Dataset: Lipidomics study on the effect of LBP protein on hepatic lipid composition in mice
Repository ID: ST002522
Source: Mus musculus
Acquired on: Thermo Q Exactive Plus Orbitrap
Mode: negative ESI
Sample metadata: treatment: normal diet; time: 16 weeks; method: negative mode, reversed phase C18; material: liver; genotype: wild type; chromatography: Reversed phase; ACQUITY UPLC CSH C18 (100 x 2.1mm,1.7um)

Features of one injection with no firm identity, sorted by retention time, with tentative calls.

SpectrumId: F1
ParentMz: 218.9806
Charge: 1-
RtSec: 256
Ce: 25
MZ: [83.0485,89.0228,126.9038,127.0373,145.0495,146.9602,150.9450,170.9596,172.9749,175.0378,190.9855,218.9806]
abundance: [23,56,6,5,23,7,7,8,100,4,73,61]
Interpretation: Reads as inorganic or metal-containing ion. (p = 0.80)

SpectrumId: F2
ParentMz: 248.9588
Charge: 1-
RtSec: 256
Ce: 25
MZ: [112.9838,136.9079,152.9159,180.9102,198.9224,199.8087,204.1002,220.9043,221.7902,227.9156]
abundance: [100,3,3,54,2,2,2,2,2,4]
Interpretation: Reads as inorganic or metal-containing ion. A better scan would help confirm this. (p = 0.78) The spectrum may be mixed.

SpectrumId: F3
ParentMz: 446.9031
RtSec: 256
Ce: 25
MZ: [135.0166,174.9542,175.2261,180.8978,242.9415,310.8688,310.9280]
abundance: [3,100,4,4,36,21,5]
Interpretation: Reads as inorganic or metal-containing ion. (p = 0.80)

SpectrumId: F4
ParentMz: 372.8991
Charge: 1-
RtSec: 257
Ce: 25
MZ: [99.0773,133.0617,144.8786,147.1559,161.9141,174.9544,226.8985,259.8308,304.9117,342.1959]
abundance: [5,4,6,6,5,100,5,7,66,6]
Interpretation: Reads as inorganic or metal-containing ion. A better scan would help confirm this. (p = 0.78)

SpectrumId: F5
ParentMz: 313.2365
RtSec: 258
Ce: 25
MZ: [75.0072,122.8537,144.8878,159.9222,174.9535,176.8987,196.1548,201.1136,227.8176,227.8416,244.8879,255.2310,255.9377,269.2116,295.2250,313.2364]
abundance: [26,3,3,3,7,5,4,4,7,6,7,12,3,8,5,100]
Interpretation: Ion C18H33O4-, likely [M-H]- of C18H34O4; structure open.

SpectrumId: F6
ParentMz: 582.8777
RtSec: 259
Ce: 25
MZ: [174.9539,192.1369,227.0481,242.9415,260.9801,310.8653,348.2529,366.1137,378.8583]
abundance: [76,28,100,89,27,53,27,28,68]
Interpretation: Reads as inorganic or metal-containing ion. (p = 0.80)

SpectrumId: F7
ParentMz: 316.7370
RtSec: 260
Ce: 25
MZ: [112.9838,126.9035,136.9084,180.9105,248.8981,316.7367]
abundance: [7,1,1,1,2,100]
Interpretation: Reads as inorganic or metal-containing ion. (p = 0.80)

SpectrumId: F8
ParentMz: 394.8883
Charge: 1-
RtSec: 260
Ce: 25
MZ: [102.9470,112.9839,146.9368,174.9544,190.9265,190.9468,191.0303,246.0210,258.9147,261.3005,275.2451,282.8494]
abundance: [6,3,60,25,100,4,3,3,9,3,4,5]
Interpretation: Reads as inorganic or metal-containing ion. (p = 0.80)

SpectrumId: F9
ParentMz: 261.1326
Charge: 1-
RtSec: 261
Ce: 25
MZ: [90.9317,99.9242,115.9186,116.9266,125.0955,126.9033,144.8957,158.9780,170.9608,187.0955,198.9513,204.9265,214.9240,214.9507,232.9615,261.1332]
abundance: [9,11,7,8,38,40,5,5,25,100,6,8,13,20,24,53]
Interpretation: Ion formula probably C12H21O6-. A better scan would help confirm this. (p = 0.71).
Fragment ions: 125.0955: C8H13O- | 187.0955: C9H15O4- (C3H6O2 lost) | 261.1332: C12H21O6- (precursor)

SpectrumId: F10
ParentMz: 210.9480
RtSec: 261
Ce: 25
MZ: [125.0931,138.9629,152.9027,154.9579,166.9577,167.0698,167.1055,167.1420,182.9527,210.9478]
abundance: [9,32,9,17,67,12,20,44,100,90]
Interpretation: Reads as inorganic or metal-containing ion. (p = 0.80) The spectrum may be mixed.

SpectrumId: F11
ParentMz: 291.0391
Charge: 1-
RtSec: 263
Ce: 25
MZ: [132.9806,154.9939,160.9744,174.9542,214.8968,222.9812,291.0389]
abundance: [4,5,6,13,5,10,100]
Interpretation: Reads as inorganic or metal-containing ion. (p = 0.80)

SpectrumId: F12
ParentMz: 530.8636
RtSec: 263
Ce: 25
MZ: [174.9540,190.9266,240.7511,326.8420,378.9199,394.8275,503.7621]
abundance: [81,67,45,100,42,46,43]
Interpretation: Reads as inorganic or metal-containing ion. (p = 0.80)

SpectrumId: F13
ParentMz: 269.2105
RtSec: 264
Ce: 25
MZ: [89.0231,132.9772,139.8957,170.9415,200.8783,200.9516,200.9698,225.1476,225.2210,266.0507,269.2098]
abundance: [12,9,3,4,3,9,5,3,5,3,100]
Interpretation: Ion formula probably C16H29O3-. A better scan would help confirm this.

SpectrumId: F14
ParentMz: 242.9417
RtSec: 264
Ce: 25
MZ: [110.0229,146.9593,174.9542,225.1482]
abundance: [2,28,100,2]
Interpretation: Reads as inorganic or metal-containing ion. A better scan would help confirm this. (p = 0.78)

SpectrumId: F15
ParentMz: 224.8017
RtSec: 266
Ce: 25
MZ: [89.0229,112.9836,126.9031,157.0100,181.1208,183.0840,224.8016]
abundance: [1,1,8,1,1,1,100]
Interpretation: Reads as inorganic or metal-containing ion. A better scan would help confirm this. (p = 0.78)

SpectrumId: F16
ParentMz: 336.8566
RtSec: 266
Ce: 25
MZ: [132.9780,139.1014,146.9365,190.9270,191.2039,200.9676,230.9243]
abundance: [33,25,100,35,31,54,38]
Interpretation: Reads as inorganic or metal-containing ion. (p = 0.80)
